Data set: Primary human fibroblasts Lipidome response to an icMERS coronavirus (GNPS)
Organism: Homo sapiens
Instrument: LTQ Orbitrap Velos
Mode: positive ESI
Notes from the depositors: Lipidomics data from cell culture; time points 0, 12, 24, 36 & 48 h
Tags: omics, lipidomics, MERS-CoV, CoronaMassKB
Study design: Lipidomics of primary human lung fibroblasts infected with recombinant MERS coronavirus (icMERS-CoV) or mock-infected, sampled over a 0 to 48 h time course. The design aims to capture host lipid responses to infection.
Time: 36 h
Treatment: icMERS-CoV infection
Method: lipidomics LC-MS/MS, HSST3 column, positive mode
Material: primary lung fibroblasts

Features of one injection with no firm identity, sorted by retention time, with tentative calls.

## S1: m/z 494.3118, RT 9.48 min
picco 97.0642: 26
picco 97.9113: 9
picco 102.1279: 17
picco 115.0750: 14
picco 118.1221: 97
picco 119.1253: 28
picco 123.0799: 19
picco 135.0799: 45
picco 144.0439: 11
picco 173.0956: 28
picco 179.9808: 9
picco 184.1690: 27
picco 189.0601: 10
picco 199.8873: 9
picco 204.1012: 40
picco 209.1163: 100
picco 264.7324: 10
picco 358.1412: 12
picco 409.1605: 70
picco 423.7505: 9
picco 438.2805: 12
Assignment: Fragments with one fitting formula: 118.1221 C6H16NO+, 102.1279 C6H16N+. No formula scored well. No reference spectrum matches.

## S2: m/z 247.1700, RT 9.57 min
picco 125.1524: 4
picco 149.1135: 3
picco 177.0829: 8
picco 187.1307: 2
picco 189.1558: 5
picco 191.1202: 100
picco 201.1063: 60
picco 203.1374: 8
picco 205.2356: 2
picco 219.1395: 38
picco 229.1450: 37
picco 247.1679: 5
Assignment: Best ion formula, uncertain: C16H23O2+. A better scan would help confirm this. Some main peaks are unassigned, so the spectrum may be mixed.

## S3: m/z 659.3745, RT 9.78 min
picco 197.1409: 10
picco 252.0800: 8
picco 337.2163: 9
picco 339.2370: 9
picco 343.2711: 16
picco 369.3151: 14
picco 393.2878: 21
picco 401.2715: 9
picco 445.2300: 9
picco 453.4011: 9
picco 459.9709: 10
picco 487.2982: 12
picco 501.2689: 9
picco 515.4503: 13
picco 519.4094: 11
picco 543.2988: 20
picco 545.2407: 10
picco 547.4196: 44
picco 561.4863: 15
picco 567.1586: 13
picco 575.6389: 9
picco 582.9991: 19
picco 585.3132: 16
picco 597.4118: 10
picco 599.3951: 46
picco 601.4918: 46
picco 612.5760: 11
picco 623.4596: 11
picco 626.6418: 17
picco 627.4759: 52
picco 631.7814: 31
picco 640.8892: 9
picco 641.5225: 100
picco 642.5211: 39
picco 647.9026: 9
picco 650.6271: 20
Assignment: Best ion formula, uncertain: C32H55N2O12+. Another ion of the same compound would help confirm this. Some main peaks are unassigned, so the spectrum may be mixed.

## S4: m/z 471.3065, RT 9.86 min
picco 184.1045: 4
picco 302.1931: 7
picco 324.2392: 2
picco 331.1929: 19
picco 371.2214: 100 <C23H31O4+>
picco 371.8805: 4
picco 415.3287: 6
picco 424.3050: 17
picco 453.2887: 3
Assignment: Best ion formula, uncertain: C24H43N2O7+. A better scan would help confirm this. Estimated probability 0.76.

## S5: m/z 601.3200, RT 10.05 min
picco 101.0596: 40 <C5H9O2+>
picco 102.0912: 33
picco 103.0944: 6
picco 111.0439: 100 <C6H7O2+>
picco 123.1166: 15 <C9H15+>
picco 124.1199: 3
picco 128.1066: 3
picco 129.0544: 76 <C6H9O3+>
picco 147.0648: 10 <C6H11O4+>
picco 159.0648: 2
picco 162.0750: 2
picco 181.0837: 2
picco 183.1010: 51 <C10H15O3+>
picco 184.1688: 5
picco 185.1727: 2
picco 201.1115: 88 <C10H17O4+>
picco 202.1067: 11
picco 216.1223: 32
picco 217.1264: 9
picco 218.1394: 2
picco 221.0795: 2
picco 226.2167: 3
picco 255.1582: 14 <C14H23O4+>
picco 298.2004: 4
picco 299.2046: 4
picco 302.1947: 3
picco 340.2099: 2
picco 385.2665: 5
picco 386.2726: 6
picco 387.2108: 5
picco 387.2755: 2
picco 501.3164: 7
Assignment: Likely (AA-BD)3 cyclic, O=C1CCCCC(=O)OCCCCOC(=O)CCCCC(=O)OCCCCOC(=O)CCCCC(=O)OCCCCO1 or a close isomer (C30H48O12, [M+H]+). Estimated probability 0.78.
Candidates for C30H48O12 [M+H]+, with the chance of each: (AA-BD)3 cyclic, O=C1CCCCC(=O)OCCCCOC(=O)CCCCC(=O)OCCCCOC(=O)CCCCC(=O)OCCCCO1: 0.17 | something else: 0.83

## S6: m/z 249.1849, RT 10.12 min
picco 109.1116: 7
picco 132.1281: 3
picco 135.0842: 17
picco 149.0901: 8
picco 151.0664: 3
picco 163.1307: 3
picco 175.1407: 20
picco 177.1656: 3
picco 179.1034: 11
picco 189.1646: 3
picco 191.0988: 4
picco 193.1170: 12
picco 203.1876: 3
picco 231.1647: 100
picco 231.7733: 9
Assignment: The ion is C16H25O2+. A better scan would help confirm this. Some main peaks are unassigned, so the spectrum may be mixed.

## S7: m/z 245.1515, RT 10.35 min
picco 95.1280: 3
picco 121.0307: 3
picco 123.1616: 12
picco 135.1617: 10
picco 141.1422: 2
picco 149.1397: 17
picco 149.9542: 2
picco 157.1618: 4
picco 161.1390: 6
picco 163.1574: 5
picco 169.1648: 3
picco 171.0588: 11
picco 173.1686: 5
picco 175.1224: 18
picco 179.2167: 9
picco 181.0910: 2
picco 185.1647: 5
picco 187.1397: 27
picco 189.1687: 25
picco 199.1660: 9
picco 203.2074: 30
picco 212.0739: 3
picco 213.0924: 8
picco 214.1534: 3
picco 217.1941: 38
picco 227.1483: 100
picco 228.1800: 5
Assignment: No formula scored well. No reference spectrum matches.

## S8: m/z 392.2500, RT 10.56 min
picco 207.1122: 2
picco 308.1962: 100 <C16H26N3O3+ (C5H8O lost)>
picco 374.2429: 52 <C21H32N3O3+ (H2O lost)>
picco 392.2530: 51 <C21H34N3O4+ precursor>
Assignment: Best ion formula, uncertain: C21H34N3O4+. A better scan would help confirm this. Estimated probability 0.66.
